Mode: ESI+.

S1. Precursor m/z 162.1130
(57.036, 111);(58.068, 372);(59.076, 98);(60.083, 350);(85.030, 426) <C4H5O2+ (loss of C3H11NO)>;(86.040, 13);(102.092, 359) <C5H12NO+ (loss of C2H4O2)>;(102.873, 13);(103.040, 520) <C4H7O3+ (loss of C3H9N)>;(104.043, 12);(162.113, 999) <C7H16NO3+ (precursor)>
-> Ion formula probably C7H16NO3+. A better scan would help confirm this. Eluted at 0.7 min.

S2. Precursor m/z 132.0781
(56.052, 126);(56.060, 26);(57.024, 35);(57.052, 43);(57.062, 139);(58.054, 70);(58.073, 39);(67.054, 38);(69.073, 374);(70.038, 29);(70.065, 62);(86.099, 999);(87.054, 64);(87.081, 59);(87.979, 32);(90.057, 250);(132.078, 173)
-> Fragments with one fitting formula: 70.065 C4H8N+. Eluted at 0.8 min.

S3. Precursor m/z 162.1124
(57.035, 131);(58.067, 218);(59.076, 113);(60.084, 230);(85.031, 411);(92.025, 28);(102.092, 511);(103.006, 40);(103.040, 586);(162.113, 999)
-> Composition C7H16NO3+; not identified further. A better scan would help confirm this. Eluted at 0.9 min.

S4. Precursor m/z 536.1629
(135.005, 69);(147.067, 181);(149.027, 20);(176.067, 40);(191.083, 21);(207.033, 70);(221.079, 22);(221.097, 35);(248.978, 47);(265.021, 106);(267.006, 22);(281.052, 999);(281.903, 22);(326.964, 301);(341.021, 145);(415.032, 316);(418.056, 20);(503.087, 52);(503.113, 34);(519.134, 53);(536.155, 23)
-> Reads as siloxane background ion. Eluted at 0.9 min.

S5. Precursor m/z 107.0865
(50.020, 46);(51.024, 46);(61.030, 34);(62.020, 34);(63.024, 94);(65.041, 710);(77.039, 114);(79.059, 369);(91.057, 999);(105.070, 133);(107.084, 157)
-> Neutral losses: C3H6 to 65.041. Fragments with one fitting formula: 105.070 C8H9+, 63.024 C5H3+. Eluted at 0.9 min.

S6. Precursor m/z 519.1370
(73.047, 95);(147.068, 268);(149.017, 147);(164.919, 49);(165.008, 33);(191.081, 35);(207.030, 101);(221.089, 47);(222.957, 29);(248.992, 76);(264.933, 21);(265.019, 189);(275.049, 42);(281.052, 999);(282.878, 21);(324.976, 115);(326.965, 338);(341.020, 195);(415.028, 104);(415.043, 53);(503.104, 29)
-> Reads as siloxane background ion. Eluted at 1.1 min.

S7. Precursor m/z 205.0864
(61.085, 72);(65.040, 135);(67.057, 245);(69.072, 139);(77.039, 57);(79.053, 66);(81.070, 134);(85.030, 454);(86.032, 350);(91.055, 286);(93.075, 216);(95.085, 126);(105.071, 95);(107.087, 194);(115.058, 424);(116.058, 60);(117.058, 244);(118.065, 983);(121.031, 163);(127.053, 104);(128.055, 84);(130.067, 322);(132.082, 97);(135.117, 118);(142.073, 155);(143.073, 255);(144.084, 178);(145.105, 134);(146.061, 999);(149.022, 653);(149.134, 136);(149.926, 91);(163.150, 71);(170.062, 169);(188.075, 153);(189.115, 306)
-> Fragments with one fitting formula: 132.082 C9H10N+, 105.071 C8H9+, 91.055 C7H7+, 77.039 C6H5+, 65.040 C5H5+. Often a marker: 91.055 (benzyl or tropylium); isomers are possible. Eluted at 1.1 min.

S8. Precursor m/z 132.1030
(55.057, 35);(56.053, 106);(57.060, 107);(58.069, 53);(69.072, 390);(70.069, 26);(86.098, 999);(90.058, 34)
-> Neutral losses: CH2O2 to 86.098. Fragments with one fitting formula: 86.098 C5H12N+. Often a marker: 86.098 (leucine or isoleucine immonium); isomers are possible. Eluted at 1.1 min.

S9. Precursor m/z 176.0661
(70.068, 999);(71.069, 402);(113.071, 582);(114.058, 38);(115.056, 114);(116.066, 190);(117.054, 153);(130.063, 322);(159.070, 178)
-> Fragments with one fitting formula: 117.054 C5H9O3+, 115.056 C9H7+, 113.071 C5H9N2O+. Eluted at 1.2 min.

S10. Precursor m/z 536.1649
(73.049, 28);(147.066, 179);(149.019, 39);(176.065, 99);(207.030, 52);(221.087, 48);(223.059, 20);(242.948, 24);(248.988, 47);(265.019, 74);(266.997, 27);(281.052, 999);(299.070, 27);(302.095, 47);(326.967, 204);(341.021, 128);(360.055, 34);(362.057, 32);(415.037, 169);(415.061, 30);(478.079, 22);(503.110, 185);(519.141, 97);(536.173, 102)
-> Reads as siloxane background ion. Eluted at 1.2 min.

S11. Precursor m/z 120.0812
(50.020, 104);(51.026, 264);(56.051, 417);(57.037, 222);(60.052, 24);(65.042, 193);(74.061, 153);(74.077, 53);(77.040, 999) <C6H5+ (loss of C2H5N)>;(77.904, 41);(78.014, 123);(79.028, 27);(91.055, 393) <C7H7+ (loss of CH3N)>;(92.048, 59);(93.068, 97);(103.055, 721) <C8H7+ (loss of NH3)>;(103.081, 47);(104.046, 63);(105.108, 63);(118.063, 34);(120.083, 541) <C8H10N+ (precursor)>
-> Composition C8H10N+; not identified further. Class: Benzene and substituted derivatives. A better scan would help confirm this. Eluted at 1.2 min.

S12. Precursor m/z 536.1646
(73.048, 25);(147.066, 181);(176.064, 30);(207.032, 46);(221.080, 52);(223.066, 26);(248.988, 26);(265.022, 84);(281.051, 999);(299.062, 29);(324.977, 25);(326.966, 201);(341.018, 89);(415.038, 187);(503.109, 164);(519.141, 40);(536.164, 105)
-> Reads as siloxane background ion. Eluted at 1.3 min.

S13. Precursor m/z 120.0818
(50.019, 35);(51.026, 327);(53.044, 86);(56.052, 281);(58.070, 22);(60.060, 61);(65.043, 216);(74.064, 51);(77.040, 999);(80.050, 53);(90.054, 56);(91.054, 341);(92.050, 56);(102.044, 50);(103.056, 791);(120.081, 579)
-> Neutral losses: NH3 to 103.056. Fragments with one fitting formula: 103.056 C8H7+, 92.050 C6H6N+, 80.050 C5H6N+, 77.040 C6H5+. Eluted at 1.3 min.

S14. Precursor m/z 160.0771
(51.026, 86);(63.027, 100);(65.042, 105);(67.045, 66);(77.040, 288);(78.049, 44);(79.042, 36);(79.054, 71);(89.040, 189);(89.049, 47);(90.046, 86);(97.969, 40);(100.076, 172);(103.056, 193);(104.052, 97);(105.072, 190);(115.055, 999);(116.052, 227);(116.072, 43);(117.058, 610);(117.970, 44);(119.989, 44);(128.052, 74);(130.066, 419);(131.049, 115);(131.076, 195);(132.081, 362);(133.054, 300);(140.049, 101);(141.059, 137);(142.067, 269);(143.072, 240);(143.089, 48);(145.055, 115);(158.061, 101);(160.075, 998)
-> Neutral losses: H2O to 142.067. Fragments with one fitting formula: 142.067 C10H8N+, 132.081 C9H10N+, 130.066 C9H8N+, 115.055 C9H7+, 103.056 C8H7+, 89.040 C7H5+, 79.054 C6H7+, 77.040 C6H5+. Often a marker: 130.066 (indole methylene); isomers are possible. Eluted at 1.3 min.

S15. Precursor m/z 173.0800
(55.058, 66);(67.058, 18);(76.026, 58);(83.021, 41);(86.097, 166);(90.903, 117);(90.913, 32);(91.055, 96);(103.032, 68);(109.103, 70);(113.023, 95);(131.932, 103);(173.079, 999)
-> Unassigned. Eluted at 1.3 min.

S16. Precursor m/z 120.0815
(50.018, 132);(51.026, 356);(56.053, 96);(59.051, 39);(60.055, 26);(61.043, 79);(65.042, 148);(74.063, 22);(77.040, 999) <C6H5+ (loss of C2H5N)>;(91.056, 310);(93.070, 49) <C7H9+ (loss of HCN)>;(102.047, 51);(102.057, 26);(103.055, 658) <C8H7+ (loss of NH3)>;(118.065, 55);(120.082, 439) <C8H10N+ (precursor)>
-> Composition C8H10N+; not identified further. A better scan would help confirm this. Eluted at 1.3 min.

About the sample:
Organism or sample type: Homo sapiens
Acquired on: Q-Tof Premier
Study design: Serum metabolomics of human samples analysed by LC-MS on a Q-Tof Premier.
Sample metadata: method: Q-Tof Premier; material: serum
Dataset: serum metabolomics
Keywords: serum, metabolomics
MassIVE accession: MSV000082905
